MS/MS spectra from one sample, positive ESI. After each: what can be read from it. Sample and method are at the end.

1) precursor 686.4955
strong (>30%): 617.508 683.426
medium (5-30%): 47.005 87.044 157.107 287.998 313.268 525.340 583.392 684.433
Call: Low-mass fragments fit 87.044 C4H7O2+. tR 11.1 min.

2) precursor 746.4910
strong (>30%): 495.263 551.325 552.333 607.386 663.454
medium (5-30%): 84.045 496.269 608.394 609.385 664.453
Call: Low-mass fragments fit 84.045 C4H6NO+. tR 9.9 min.

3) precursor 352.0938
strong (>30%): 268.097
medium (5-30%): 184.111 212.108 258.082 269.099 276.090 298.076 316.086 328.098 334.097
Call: Best ion formula, uncertain: C18H19KNO4+. Class: Coumarins and derivatives. (p = 0.88). tR 6.0 min.
Peaks:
- 212.108 C14H14NO+
- 268.097 C16H14NO3+

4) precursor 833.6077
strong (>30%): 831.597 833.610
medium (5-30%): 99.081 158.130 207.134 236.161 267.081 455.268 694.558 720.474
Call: Not annotated. tR 12.1 min.

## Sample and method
Organism listed for the study: Homo sapiens
Acquired on: maXis
Preparation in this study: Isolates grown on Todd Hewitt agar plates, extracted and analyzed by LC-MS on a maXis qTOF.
Study: CF Strains Todd Hewitt Agar
